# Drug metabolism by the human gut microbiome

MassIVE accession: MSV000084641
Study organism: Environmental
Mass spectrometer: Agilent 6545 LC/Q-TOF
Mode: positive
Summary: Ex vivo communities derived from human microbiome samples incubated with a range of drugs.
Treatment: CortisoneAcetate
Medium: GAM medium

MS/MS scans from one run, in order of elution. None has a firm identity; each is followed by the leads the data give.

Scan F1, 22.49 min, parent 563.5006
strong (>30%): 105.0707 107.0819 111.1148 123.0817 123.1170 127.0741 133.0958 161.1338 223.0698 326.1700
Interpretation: Best ion formula, uncertain: C36H67O4+. This scan alone may not settle the call. Some main peaks are unassigned, so the spectrum may be mixed.

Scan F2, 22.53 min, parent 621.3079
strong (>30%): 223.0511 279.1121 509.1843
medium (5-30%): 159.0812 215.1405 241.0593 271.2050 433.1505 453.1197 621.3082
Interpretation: Likely formula C33H50O7P2 ([M+H]+, ion C33H51O7P2+). Estimated probability 0.88.
Possible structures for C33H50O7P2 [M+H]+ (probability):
CC(C)(C)c1ccc(OP2OCC3(CO2)COP(=O)(Oc2ccc(C(C)(C)C)cc2C(C)(C)C)OC3)c(C(C)(C)C)c1, p=0.30
CC(C)(C)c1ccc(OP2(=O)OCC3(CO2)COP(=O)(c2ccc(C(C)(C)C)cc2C(C)(C)C)OC3)c(C(C)(C)C)c1 (in silico), p=0.04
other, p=0.66
Fragment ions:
215.1405 = C15H19O+
223.0511 = C11H12O3P+
271.2050 = C19H27O+
433.1505 = C19H31O7P2+ (C14H20 lost)
453.1197 = C21H27O7P2+ (C12H24 lost)
509.1843 = C25H35O7P2+ (C8H16 lost)
621.3082 = C33H51O7P2+ (precursor)

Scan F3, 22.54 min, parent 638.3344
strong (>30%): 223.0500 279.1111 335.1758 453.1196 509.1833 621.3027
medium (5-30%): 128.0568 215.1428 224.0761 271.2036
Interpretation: [M+NH4]+ of C33H50O7P2; best candidate, uncertain: CC(C)(C)c1ccc(OP2OCC3(CO2)COP(=O)(Oc2ccc(C(C)(C)C)cc2C(C)(C)C)OC3)c(C(C)(C)C)c1. Estimated probability 0.51.
Possible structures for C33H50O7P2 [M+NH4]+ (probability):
CC(C)(C)c1ccc(OP2OCC3(CO2)COP(=O)(Oc2ccc(C(C)(C)C)cc2C(C)(C)C)OC3)c(C(C)(C)C)c1, p=0.51
other, p=0.49
Fragment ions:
215.1428 = C15H19O+
223.0500 = C11H12O3P+
271.2036 = C19H27O+
453.1196 = C21H27O7P2+ (C12H27N lost)
509.1833 = C25H35O7P2+ (C8H19N lost)
621.3027 = C33H51O7P2+ (NH3 lost)

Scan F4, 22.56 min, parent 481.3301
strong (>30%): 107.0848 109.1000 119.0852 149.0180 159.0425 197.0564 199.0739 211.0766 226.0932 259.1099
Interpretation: By mass alone: 119.0852 C9H11+, 109.1000 C8H13+, 107.0848 C8H11+.

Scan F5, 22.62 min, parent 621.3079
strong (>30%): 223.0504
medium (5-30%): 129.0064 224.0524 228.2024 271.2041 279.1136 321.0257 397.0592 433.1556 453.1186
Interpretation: Likely formula C33H50O7P2 ([M+H]+, ion C33H51O7P2+). This scan alone may not settle the call. Estimated probability 0.87.
Possible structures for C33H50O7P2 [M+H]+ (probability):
CC(C)(C)c1ccc(OP2OCC3(CO2)COP(=O)(Oc2ccc(C(C)(C)C)cc2C(C)(C)C)OC3)c(C(C)(C)C)c1, p=0.29
CC(C)(C)c1ccc(OP2(=O)OCC3(CO2)COP(=O)(c2ccc(C(C)(C)C)cc2C(C)(C)C)OC3)c(C(C)(C)C)c1 (in silico), p=0.03
other, p=0.68
Fragment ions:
223.0504 = C11H12O3P+
271.2041 = C19H27O+
321.0257 = C11H15O7P2+
397.0592 = C17H19O7P2+
453.1186 = C21H27O7P2+ (C12H24 lost)

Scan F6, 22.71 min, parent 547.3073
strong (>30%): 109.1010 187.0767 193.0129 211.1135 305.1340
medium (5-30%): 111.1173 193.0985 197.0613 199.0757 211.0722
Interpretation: By mass alone: 111.1173 C8H15+, 109.1010 C8H13+.

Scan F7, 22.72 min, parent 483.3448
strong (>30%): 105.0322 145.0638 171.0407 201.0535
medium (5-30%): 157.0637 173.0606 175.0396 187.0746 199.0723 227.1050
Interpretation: Best ion formula, uncertain: C31H47O4+. Estimated probability 0.76.
Fragment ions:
105.0322 = C7H5O+
145.0638 = C10H9O+
157.0637 = C11H9O+
187.0746 = C12H11O2+
201.0535 = C12H9O3+
227.1050 = C15H15O2+

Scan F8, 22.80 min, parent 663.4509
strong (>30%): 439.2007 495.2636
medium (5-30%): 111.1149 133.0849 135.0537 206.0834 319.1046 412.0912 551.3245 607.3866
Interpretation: [M+H]+ of C42H63O4P; best candidate, uncertain: Tris(2,4-di-tert-butylphenyl)phosphate, CC(C)(C)c1ccc(OP(=O)(Oc2ccc(C(C)(C)C)cc2C(C)(C)C)Oc2ccc(C(C)(C)C)cc2C(C)(C)C)c(C(C)(C)C)c1. Estimated probability 0.50.
Possible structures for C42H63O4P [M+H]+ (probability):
Tris(2,4-di-tert-butylphenyl)phosphate, CC(C)(C)c1ccc(OP(=O)(Oc2ccc(C(C)(C)C)cc2C(C)(C)C)Oc2ccc(C(C)(C)C)cc2C(C)(C)C)c(C(C)(C)C)c1, p=0.50
tris(3,4-ditert-butylphenyl) phosphate, CC(C)(C)c1ccc(OP(=O)(Oc2ccc(C(C)(C)C)c(C(C)(C)C)c2)Oc2ccc(C(C)(C)C)c(C(C)(C)C)c2)cc1C(C)(C)C, p=0.05
tris(2,3-ditert-butylphenyl) phosphate, CC(C)(C)c1cccc(OP(=O)(Oc2cccc(C(C)(C)C)c2C(C)(C)C)Oc2cccc(C(C)(C)C)c2C(C)(C)C)c1C(C)(C)C, p=0.04
tris(2,6-ditert-butylphenyl) phosphate, CC(C)(C)c1cccc(C(C)(C)C)c1OP(=O)(Oc1c(C(C)(C)C)cccc1C(C)(C)C)Oc1c(C(C)(C)C)cccc1C(C)(C)C, p=0.04
tris(2,5-ditert-butylphenyl) phosphate, CC(C)(C)c1ccc(C(C)(C)C)c(OP(=O)(Oc2cc(C(C)(C)C)ccc2C(C)(C)C)Oc2cc(C(C)(C)C)ccc2C(C)(C)C)c1, p=0.04
other, p=0.33
Fragment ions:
439.2007 = C26H32O4P+
495.2636 = C30H40O4P+ (C12H24 lost)
551.3245 = C34H48O4P+ (C8H16 lost)
607.3866 = C38H56O4P+ (C4H8 lost)

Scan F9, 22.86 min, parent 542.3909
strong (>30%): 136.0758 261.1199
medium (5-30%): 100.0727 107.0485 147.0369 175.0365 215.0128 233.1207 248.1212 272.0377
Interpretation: By mass alone: 136.0758 C8H10NO+. Commonly read as 136.0758 (tyrosine immonium), though other structures fit.

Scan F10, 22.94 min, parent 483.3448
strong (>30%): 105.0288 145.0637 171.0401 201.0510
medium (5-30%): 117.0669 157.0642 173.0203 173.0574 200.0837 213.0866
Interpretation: Best ion formula, uncertain: C31H47O4+. Some main peaks are unassigned, so the spectrum may be mixed.

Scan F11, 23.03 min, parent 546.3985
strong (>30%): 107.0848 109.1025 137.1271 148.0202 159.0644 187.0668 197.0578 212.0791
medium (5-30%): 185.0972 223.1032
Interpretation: By mass alone: 107.0848 C8H11+.

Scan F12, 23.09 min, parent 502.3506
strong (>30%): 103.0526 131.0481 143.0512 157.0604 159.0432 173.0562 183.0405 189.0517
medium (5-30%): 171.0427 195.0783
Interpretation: Unassigned.

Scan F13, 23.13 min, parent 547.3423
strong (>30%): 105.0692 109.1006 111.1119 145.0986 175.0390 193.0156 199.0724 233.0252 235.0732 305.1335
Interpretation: By mass alone: 109.1006 C8H13+, 105.0692 C8H9+.

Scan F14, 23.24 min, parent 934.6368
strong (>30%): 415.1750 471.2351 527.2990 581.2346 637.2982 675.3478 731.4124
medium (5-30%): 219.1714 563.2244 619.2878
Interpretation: Best ion formula, uncertain: C56H88NO10+. Estimated probability 0.81.
Fragment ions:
471.2351 = C27H35O7+
527.2990 = C31H43O7+
581.2346 = C32H37O10+
637.2982 = C36H45O10+

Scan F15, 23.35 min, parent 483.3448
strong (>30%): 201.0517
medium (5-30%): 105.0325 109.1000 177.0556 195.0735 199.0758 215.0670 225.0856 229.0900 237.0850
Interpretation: Best ion formula, uncertain: C31H47O4+. This scan alone may not settle the call. Some main peaks are unassigned, so the spectrum may be mixed.

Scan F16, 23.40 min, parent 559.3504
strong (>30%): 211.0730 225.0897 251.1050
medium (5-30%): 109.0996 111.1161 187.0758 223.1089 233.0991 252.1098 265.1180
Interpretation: By mass alone: 111.1161 C8H15+. Tentative formulas, best first: C28H52N2O7P+ (100% of fragment height).

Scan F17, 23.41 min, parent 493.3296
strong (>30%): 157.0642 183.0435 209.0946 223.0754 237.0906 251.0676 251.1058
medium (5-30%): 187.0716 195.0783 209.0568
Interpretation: Tentative formulas, best first: C24H49N2O6S+ (93% of fragment height).

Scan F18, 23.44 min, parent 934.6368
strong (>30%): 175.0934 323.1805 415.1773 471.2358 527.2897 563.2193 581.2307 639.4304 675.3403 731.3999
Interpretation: Best ion formula, uncertain: C56H88NO10+. This scan alone may not settle the call. Estimated probability 0.79.
Fragment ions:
415.1773 = C26H25NO4+•
471.2358 = C27H35O7+
581.2307 = C32H37O10+
639.4304 = C35H61NO9+•

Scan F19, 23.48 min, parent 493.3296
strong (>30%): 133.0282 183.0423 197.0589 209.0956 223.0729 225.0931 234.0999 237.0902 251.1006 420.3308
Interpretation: Tentative formulas, best first: C24H49N2O6S+ (96% of fragment height).

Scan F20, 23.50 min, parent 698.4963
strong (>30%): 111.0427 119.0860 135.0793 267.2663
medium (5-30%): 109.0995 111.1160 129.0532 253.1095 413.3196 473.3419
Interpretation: [M+NH4]+ of C42H64O7; a weak lead is CCCCCCCCCCCCCCCCCC(=O)OCC(O)C1OC(c2ccc(C)c(C)c2)OC2COC(c3ccc(C)c(C)c3)OC21 or something close to it. Estimated probability 0.52.
Possible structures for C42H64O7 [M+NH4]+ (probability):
CCCCCCCCCCCCCCCCCC(=O)OCC(O)C1OC(c2ccc(C)c(C)c2)OC2COC(c3ccc(C)c(C)c3)OC21, p=0.52
other, p=0.48
Fragment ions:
109.0995 = C8H13+
111.0427 = C6H7O2+
111.1160 = C8H15+
119.0860 = C9H11+
129.0532 = C6H9O3+
135.0793 = C9H11O+
267.2663 = C18H35O+
473.3419 = C26H49O7+

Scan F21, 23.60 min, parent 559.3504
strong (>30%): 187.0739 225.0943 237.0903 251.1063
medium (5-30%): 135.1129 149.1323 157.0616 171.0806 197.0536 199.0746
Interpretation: By mass alone: 149.1323 C11H17+.

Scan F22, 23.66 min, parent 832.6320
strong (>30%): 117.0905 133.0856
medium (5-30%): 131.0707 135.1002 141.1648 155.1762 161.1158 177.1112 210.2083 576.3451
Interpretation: [M+NH4]+ of C42H86O14; a weak lead is CCCCCCCCCCCCCCCCOCCOCCOCCOCCOCCOCCOCCOCCOCCOCCOCCOCCOCCO or something close to it. Likely class: Organooxygen compounds. Estimated probability 0.52.
Possible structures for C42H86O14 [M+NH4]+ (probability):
CCCCCCCCCCCCCCCCOCCOCCOCCOCCOCCOCCOCCOCCOCCOCCOCCOCCOCCO, p=0.52
other, p=0.48
Fragment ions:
117.0905 = C6H13O2+
131.0707 = C6H11O3+
133.0856 = C6H13O3+
135.1002 = C6H15O3+
161.1158 = C8H17O3+
177.1112 = C8H17O4+

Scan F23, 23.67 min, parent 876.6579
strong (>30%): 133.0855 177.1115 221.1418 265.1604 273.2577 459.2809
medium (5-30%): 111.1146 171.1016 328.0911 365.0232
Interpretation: Best ion formula, uncertain: C44H94NO15+. This scan alone may not settle the call.

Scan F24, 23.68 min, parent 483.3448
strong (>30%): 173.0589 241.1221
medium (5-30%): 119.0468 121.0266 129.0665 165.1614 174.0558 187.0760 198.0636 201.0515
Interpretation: Best ion formula, uncertain: C31H47O4+. This scan alone may not settle the call. Estimated probability 0.79.
Fragment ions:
121.0266 = C7H5O2+
173.0589 = C11H9O2+
241.1221 = C16H17O2+

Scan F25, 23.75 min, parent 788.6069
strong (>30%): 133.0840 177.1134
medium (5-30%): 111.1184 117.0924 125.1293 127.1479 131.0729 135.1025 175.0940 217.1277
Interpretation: Best ion formula, uncertain: C40H86NO13+. Some main peaks are unassigned, so the spectrum may be mixed.

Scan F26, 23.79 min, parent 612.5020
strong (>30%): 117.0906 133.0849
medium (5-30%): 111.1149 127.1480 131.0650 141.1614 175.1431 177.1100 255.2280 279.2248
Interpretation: Best ion formula, uncertain: C32H70NO9+. This scan alone may not settle the call. Estimated probability 0.73.
Possible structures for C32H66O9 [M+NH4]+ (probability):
CCCCCCCCCCCCCCCCOCCOCCOCCOCCOCCOCCOCCOCCO, p=0.30
other, p=0.70
Fragment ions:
117.0906 = C6H13O2+
127.1480 = C9H19+

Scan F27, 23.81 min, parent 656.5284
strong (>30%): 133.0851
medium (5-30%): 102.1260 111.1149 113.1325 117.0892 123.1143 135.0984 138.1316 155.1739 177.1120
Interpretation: Likely formula C34H70O10 ([M+NH4]+, ion C34H74NO10+). Likely class: Organooxygen compounds. Estimated probability 0.84.
Possible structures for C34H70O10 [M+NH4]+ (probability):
CCCCCCCCCCCCCCCCOCCOCCOCCOCCOCCOCCOCCOCCOCCO, p=0.44
CCCCCCCCCCCCCCCCC(O)COCCOCCOCCOCCOCCOCCOCCOCCO, p=0.04
CCCCCCCCOCCOCCOCCOCCOCCOCCOCCOCCOCCOCCCCCCCC, p=0.04
other, p=0.48
Fragment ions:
113.1325 = C8H17+

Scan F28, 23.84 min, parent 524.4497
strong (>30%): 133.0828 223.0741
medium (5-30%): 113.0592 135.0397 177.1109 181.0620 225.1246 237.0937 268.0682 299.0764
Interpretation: Best ion formula, uncertain: C28H62NO7+. Some main peaks are unassigned, so the spectrum may be mixed.

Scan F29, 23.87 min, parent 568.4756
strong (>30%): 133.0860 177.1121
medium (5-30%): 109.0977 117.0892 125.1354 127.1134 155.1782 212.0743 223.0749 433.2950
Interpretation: Best ion formula, uncertain: C30H66NO8+. Estimated probability 0.58.
Possible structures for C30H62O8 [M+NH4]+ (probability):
CCCCCCCCCCCCCCCCOCCOCCOCCOCCOCCOCCOCCO, p=0.38
CCCCCCCCOCCOCCOCCOCCOCCOCCOCCOCCCCCCCC, p=0.03
other, p=0.59
Fragment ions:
117.0892 = C6H13O2+
155.1782 = C11H23+
212.0743 = C6H14NO7+

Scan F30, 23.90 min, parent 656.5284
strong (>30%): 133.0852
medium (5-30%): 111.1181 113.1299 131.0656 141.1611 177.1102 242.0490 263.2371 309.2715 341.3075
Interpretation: Best ion formula, uncertain: C34H74NO10+. Likely class: Organooxygen compounds. Estimated probability 0.86.
Fragment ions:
263.2371 = C18H31O+
341.3075 = C24H39N+•
